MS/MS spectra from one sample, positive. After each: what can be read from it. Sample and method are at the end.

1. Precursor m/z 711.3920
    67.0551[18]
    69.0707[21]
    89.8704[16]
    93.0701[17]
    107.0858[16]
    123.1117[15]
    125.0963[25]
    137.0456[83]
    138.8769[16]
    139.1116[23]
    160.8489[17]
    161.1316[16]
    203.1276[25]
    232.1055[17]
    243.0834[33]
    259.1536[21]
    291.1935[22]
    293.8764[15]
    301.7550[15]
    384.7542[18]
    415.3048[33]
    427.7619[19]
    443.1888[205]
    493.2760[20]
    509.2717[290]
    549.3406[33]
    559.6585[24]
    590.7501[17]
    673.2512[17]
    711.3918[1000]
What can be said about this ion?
Likely formula C35H60O13 ([M+Na]+, ion C35H60NaO13+). This scan alone may not settle the call. Elutes at 10.0 min.
Peak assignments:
711.3918 C35H60NaO13+ precursor
549.3406 C29H50NaO8+
509.2717 C25H42NaO9+
443.1888 C19H32NaO10+
415.3048 C21H44NaO6+
291.1935 C16H28NaO3+
259.1536 C13H23O5+
243.0834 C9H16NaO6+
203.1276 C10H19O4+
139.1116 C9H15O+
137.0456 C4H9O5+
125.0963 C8H13O+
107.0858 C8H11+
93.0701 C7H9+
69.0707 C5H9+
67.0551 C5H7+

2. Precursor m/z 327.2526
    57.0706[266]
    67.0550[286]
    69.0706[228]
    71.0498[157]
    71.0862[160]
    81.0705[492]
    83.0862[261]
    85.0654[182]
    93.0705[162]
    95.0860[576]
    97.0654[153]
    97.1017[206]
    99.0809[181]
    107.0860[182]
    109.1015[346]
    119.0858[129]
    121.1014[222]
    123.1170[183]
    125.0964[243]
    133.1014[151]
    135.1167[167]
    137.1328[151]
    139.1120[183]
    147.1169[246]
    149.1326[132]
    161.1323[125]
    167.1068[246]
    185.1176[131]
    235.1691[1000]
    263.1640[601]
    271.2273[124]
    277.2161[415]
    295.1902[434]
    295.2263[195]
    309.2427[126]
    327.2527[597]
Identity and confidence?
Likely formula C19H34O4 ([M+H]+, ion C19H35O4+). Elutes at 10.0 min.
Peak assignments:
327.2527 C19H35O4+ precursor
309.2427 C19H33O3+
277.2161 C18H29O2+
271.2273 C16H31O3+
185.1176 C10H17O3+
167.1068 C10H15O2+
161.1323 C12H17+
149.1326 C11H17+
147.1169 C11H15+
139.1120 C9H15O+
137.1328 C10H17+
135.1167 C10H15+
133.1014 C10H13+
125.0964 C8H13O+
123.1170 C9H15+
121.1014 C9H13+
119.0858 C9H11+
109.1015 C8H13+
107.0860 C8H11+
99.0809 C6H11O+
97.1017 C7H13+
97.0654 C6H9O+
95.0860 C7H11+
93.0705 C7H9+
85.0654 C5H9O+
83.0862 C6H11+
81.0705 C6H9+
71.0862 C5H11+
71.0498 C4H7O+
69.0706 C5H9+
67.0550 C5H7+
57.0706 C4H9+

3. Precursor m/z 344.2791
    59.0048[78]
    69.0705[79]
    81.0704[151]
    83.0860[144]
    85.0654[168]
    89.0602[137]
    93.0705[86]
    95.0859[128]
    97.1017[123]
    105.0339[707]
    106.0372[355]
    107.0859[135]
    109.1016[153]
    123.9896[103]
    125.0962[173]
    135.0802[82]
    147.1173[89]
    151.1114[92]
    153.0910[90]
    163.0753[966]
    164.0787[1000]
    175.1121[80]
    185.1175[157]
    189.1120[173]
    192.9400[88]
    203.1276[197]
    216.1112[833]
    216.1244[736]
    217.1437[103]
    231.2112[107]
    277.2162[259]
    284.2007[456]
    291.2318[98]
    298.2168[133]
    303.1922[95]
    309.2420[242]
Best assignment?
Tentative composition C19H38NO4+. Elutes at 10.1 min.
Peak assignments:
309.2420 C19H33O3+
291.2318 C19H31O2+
277.2162 C18H29O2+
231.2112 C17H27+
217.1437 C11H21O4+
203.1276 C10H19O4+
189.1120 C9H17O4+
185.1175 C10H17O3+
175.1121 C12H15O+
163.0753 C10H11O2+
153.0910 C9H13O2+
151.1114 C10H15O+
147.1173 C11H15+
135.0802 C9H11O+
125.0962 C8H13O+
109.1016 C8H13+
107.0859 C8H11+
105.0339 C7H5O+
97.1017 C7H13+
95.0859 C7H11+
93.0705 C7H9+
85.0654 C5H9O+
83.0860 C6H11+
81.0704 C6H9+
69.0705 C5H9+

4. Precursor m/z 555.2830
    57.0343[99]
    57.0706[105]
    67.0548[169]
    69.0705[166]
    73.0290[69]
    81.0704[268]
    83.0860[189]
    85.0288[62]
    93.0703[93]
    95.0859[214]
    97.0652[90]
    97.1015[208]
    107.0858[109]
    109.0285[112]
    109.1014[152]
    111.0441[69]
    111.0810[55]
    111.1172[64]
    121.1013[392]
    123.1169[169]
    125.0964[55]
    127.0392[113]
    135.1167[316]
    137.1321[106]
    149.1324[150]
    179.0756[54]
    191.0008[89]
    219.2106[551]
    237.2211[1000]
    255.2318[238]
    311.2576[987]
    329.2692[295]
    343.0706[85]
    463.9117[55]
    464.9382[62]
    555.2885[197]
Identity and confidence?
Likely formula C25H46O11S ([M+H]+, ion C25H47O11S+). Class: Glycerolipids. Elutes at 10.1 min.
Peak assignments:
555.2885 C25H47O11S+ precursor
343.0706 C11H19O10S+
329.2692 C19H37O4+
311.2576 C19H35O3+
255.2318 C16H31O2+
237.2211 C16H29O+
219.2106 C16H27+
191.0008 C6H7O5S+
149.1324 C11H17+
137.1321 C10H17+
135.1167 C10H15+
127.0392 C6H7O3+
125.0964 C8H13O+
123.1169 C9H15+
121.1013 C9H13+
111.1172 C8H15+
111.0810 C7H11O+
111.0441 C6H7O2+
109.1014 C8H13+
109.0285 C6H5O2+
107.0858 C8H11+
97.1015 C7H13+
97.0652 C6H9O+
95.0859 C7H11+
93.0703 C7H9+
85.0288 C4H5O2+
83.0860 C6H11+
81.0704 C6H9+
73.0290 C3H5O2+
69.0705 C5H9+
67.0548 C5H7+
57.0706 C4H9+
57.0343 C3H5O+

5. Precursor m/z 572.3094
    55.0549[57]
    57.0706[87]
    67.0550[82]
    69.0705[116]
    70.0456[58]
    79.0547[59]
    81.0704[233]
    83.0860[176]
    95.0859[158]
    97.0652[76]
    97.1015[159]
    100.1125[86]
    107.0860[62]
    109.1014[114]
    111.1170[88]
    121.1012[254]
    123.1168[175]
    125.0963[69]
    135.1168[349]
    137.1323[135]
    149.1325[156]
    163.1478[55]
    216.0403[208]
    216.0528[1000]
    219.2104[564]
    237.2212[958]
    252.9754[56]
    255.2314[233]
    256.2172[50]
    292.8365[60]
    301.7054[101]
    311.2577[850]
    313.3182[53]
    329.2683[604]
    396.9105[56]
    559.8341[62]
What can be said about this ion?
Ion formula C25H50NO11S+; adduct and structure open. Class: Glycerolipids. Elutes at 10.1 min.
Peak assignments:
329.2683 C19H37O4+
311.2577 C19H35O3+
255.2314 C16H31O2+
237.2212 C16H29O+
219.2104 C16H27+
163.1478 C12H19+
149.1325 C11H17+
137.1323 C10H17+
135.1168 C10H15+
125.0963 C8H13O+
123.1168 C9H15+
121.1012 C9H13+
111.1170 C8H15+
109.1014 C8H13+
107.0860 C8H11+
97.1015 C7H13+
97.0652 C6H9O+
95.0859 C7H11+
83.0860 C6H11+
81.0704 C6H9+
79.0547 C6H7+
69.0705 C5H9+
67.0550 C5H7+
57.0706 C4H9+
55.0549 C4H7+

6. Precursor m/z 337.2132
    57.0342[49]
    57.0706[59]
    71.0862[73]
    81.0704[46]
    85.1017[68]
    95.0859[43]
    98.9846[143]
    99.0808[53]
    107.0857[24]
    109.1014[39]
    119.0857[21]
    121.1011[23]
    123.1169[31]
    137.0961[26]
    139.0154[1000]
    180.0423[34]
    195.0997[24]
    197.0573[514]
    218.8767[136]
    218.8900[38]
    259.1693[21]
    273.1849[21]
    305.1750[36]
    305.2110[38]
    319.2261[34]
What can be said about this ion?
Tentative composition C16H34O5P+. Another ion of the same compound would help confirm this. Elutes at 10.1 min.
Peak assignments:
197.0573 C6H14O5P+
139.0154 C3H8O4P+
99.0808 C6H11O+
98.9846 H4O4P+
95.0859 C7H11+
85.1017 C6H13+
81.0704 C6H9+
71.0862 C5H11+
57.0706 C4H9+
57.0342 C3H5O+

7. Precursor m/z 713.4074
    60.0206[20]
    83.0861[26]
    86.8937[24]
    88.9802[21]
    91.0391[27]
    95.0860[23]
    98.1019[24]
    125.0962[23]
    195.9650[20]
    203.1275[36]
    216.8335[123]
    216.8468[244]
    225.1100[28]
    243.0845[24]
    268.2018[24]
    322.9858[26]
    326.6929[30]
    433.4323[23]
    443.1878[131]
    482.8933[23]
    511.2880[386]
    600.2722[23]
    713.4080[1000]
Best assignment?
Tentative composition C35H62NaO13+. This scan alone may not settle the call. Elutes at 10.1 min.

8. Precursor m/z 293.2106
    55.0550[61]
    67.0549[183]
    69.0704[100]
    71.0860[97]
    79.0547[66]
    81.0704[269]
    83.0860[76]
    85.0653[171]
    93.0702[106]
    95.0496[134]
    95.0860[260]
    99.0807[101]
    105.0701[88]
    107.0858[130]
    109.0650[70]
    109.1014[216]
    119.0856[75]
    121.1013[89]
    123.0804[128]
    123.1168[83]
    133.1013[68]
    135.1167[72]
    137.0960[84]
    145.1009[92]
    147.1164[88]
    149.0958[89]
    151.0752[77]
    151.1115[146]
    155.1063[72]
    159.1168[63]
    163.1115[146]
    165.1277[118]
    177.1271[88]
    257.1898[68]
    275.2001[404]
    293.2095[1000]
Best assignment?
Precursor loses H2O to 275.2001, 2 H2O to 257.1898. Ranked ion formulas (unconfirmed): C18H29O3+ 0.94. Under C18H29O3+: main product ions: 275.2001 C18H27O2+, 257.1898 C18H25O+, 177.1271 C12H17O+, 165.1277 C11H17O+, 163.1115 C11H15O+, 159.1168 C12H15+, 155.1063 C9H15O2+, 151.1115 C10H15O+, 151.0752 C9H11O2+, 149.0958 C10H13O+, 147.1164 C11H15+, 145.1009 C11H13+, 137.0960 C9H13O+, 135.1167 C10H15+, 133.1013 C10H13+, 123.1168 C9H15+, 123.0804 C8H11O+, 121.1013 C9H13+, 119.0856 C9H11+, 109.1014 C8H13+, 109.0650 C7H9O+, 107.0858 C8H11+, 105.0701 C8H9+, 99.0807 C6H11O+, 95.0860 C7H11+, 95.0496 C6H7O+, 93.0702 C7H9+, 85.0653 C5H9O+, 83.0860 C6H11+, 81.0704 C6H9+, 79.0547 C6H7+, 71.0860 C5H11+, 69.0704 C5H9+, 67.0549 C5H7+, 55.0550 C4H7+. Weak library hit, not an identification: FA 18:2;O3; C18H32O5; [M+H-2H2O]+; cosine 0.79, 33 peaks. Elutes at 10.1 min.

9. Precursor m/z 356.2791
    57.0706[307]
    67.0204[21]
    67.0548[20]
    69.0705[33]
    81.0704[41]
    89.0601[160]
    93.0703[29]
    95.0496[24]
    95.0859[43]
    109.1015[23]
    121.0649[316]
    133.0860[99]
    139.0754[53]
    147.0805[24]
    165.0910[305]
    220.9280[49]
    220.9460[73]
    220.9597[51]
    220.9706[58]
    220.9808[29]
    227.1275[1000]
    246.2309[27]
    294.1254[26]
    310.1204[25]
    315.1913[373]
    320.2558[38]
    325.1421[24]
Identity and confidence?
[M+NH4]+ of C20H34O4; best candidate, uncertain: CC(C)(C)CC(C)(C)c1ccc(OCCOCCOCCO)cc1. Class: Benzene and substituted derivatives. Elutes at 10.2 min.
Peak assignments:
227.1275 C12H19O4+
165.0910 C10H13O2+
139.0754 C8H11O2+
121.0649 C8H9O+
95.0859 C7H11+
81.0704 C6H9+
57.0706 C4H9+
Candidates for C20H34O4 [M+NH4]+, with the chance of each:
CC(C)(C)CC(C)(C)c1ccc(OCCOCCOCCO)cc1 (0.57)
other (0.43)

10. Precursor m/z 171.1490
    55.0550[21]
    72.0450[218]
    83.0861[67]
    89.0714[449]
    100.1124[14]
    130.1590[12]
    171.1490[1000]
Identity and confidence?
Likely formula C9H18N2O ([M+H]+, ion C9H19N2O+). Elutes at 10.2 min.
Peak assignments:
171.1490 C9H19N2O+ precursor
89.0714 C3H9N2O+
83.0861 C6H11+
72.0450 C3H6NO+
55.0550 C4H7+
Candidates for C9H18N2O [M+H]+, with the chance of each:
3-Cyclohexyl-1,1-dimethylurea, CN(C)C(=O)NC1CCCCC1 (0.28)
other (0.72)

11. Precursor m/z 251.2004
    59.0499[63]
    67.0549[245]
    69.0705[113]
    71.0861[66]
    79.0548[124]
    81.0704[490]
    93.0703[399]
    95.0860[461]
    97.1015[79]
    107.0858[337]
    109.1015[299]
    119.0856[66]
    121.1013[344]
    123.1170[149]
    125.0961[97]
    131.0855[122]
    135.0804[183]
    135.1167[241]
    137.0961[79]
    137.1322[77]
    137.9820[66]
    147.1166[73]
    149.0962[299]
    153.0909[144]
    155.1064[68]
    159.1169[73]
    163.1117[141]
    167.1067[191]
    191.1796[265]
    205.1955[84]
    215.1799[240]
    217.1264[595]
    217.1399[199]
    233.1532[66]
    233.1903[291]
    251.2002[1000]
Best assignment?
Ion formula C16H27O2+; adduct and structure open. Class: Fatty Acyls. Elutes at 10.2 min.
Peak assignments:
251.2002 C16H27O2+ precursor
233.1903 C16H25O+
215.1799 C16H23+
205.1955 C15H25+
191.1796 C14H23+
167.1067 C10H15O2+
163.1117 C11H15O+
155.1064 C9H15O2+
153.0909 C9H13O2+
149.0962 C10H13O+
147.1166 C11H15+
137.1322 C10H17+
137.0961 C9H13O+
135.1167 C10H15+
135.0804 C9H11O+
131.0855 C10H11+
125.0961 C8H13O+
123.1170 C9H15+
121.1013 C9H13+
119.0856 C9H11+
109.1015 C8H13+
107.0858 C8H11+
97.1015 C7H13+
95.0860 C7H11+
93.0703 C7H9+
81.0704 C6H9+
79.0548 C6H7+
71.0861 C5H11+
69.0705 C5H9+
67.0549 C5H7+
59.0499 C3H7O+

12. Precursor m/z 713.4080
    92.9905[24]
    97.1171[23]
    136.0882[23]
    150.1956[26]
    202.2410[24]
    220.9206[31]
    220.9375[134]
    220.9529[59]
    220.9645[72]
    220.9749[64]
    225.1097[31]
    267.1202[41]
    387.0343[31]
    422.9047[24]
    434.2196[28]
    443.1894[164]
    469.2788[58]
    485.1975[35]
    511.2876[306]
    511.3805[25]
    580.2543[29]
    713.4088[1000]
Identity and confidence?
Likely formula C35H62O13 ([M+Na]+, ion C35H62NaO13+). This scan alone may not settle the call. Elutes at 10.3 min.
Peak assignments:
713.4088 C35H62NaO13+ precursor
511.3805 C33H51O4+
511.2876 C25H44NaO9+
469.2788 C23H42NaO8+
443.1894 C19H32NaO10+
267.1202 C12H20NaO5+
225.1097 C10H18NaO4+

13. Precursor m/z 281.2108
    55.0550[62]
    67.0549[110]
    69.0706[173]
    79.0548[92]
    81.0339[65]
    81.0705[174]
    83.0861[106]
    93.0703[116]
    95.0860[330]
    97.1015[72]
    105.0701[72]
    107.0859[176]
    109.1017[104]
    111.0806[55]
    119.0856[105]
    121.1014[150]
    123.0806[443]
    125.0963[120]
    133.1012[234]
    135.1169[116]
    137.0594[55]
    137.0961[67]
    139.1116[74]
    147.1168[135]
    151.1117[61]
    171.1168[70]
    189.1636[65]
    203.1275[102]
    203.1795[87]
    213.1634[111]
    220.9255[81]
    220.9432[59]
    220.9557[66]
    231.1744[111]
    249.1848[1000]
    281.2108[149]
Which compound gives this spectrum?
A weak lead: FA 16:3;O methyl ester, C17H28O3, [M+H]+. Elutes at 10.4 min.
Peak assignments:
281.2108 C17H29O3+ precursor
249.1848 C16H25O2+
231.1744 C16H23O+
213.1634 C16H21+
203.1795 C15H23+
189.1636 C14H21+
151.1117 C10H15O+
147.1168 C11H15+
139.1116 C9H15O+
137.0961 C9H13O+
137.0594 C8H9O2+
135.1169 C10H15+
133.1012 C10H13+
125.0963 C8H13O+
123.0806 C8H11O+
121.1014 C9H13+
119.0856 C9H11+
111.0806 C7H11O+
109.1017 C8H13+
107.0859 C8H11+
105.0701 C8H9+
97.1015 C7H13+
95.0860 C7H11+
93.0703 C7H9+
83.0861 C6H11+
81.0705 C6H9+
81.0339 C5H5O+
79.0548 C6H7+
69.0706 C5H9+
67.0549 C5H7+
55.0550 C4H7+

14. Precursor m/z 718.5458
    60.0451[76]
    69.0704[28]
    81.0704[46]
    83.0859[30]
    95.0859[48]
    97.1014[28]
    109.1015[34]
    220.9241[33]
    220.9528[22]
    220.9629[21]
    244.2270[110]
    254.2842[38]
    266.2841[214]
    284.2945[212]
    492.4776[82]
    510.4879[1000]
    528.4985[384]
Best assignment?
Likely formula C39H75NO10 ([M+H]+, ion C39H76NO10+). Elutes at 10.4 min.
Peak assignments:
528.4985 C32H66NO4+
510.4879 C32H64NO3+
492.4776 C32H62NO2+
284.2945 C18H38NO+
266.2841 C18H36N+
244.2270 C14H30NO2+
95.0859 C7H11+
81.0704 C6H9+
60.0451 C2H6NO+
Candidates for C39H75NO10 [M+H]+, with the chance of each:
CCCCCCCCCCCCCCCC(O)C(COC1OC(C(=O)OC)C(O)C(O)C1O)NC(=O)C(O)CCCCCCCCCCCC (0.16)
other (0.84)

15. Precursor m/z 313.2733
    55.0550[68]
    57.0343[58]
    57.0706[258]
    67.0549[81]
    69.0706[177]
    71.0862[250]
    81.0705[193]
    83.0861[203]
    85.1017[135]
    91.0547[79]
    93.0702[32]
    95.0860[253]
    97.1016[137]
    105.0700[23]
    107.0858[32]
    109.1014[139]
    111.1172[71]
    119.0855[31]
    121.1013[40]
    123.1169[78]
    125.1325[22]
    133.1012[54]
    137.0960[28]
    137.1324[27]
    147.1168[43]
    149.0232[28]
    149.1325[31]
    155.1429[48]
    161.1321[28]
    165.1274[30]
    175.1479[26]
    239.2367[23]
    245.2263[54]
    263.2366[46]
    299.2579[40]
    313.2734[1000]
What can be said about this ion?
Likely the lipid MG 16:0 (C19H38O4, [M+H-H2O]+). Elutes at 10.4 min.
Peak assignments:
313.2734 C19H37O3+ precursor
299.2579 C18H35O3+
263.2366 C18H31O+
245.2263 C18H29+
239.2367 C16H31O+
165.1274 C11H17O+
161.1321 C12H17+
155.1429 C10H19O+
149.1325 C11H17+
147.1168 C11H15+
137.1324 C10H17+
137.0960 C9H13O+
133.1012 C10H13+
125.1325 C9H17+
123.1169 C9H15+
121.1013 C9H13+
119.0855 C9H11+
111.1172 C8H15+
109.1014 C8H13+
107.0858 C8H11+
105.0700 C8H9+
97.1016 C7H13+
95.0860 C7H11+
93.0702 C7H9+
91.0547 C7H7+
85.1017 C6H13+
83.0861 C6H11+
81.0705 C6H9+
71.0862 C5H11+
69.0706 C5H9+
67.0549 C5H7+
57.0706 C4H9+
57.0343 C3H5O+
55.0550 C4H7+

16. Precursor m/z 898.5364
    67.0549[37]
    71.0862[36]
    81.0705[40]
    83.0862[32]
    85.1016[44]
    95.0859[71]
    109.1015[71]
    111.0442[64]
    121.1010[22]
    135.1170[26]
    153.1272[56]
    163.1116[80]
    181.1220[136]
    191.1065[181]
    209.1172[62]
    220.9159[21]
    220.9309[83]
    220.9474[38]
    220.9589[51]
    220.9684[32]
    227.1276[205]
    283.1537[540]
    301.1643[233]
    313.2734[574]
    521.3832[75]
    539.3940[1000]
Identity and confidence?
Likely formula C43H76O18 ([M+NH4]+, ion C43H80NO18+). Elutes at 10.5 min.
Peak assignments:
539.3940 C31H55O7+
521.3832 C31H53O6+
313.2734 C19H37O3+
301.1643 C15H25O6+
283.1537 C15H23O5+
227.1276 C12H19O4+
209.1172 C12H17O3+
191.1065 C12H15O2+
181.1220 C11H17O2+
163.1116 C11H15O+
153.1272 C10H17O+
111.0442 C6H7O2+
109.1015 C8H13+
95.0859 C7H11+
85.1016 C6H13+

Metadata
Source given for the study: environmental samples
Study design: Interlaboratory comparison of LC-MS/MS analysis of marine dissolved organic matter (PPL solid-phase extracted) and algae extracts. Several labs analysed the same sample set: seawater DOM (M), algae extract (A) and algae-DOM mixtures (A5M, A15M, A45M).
Sample metadata: extract: PPL solid-phase extraction; method: laboratory 8; material: algae extract
Data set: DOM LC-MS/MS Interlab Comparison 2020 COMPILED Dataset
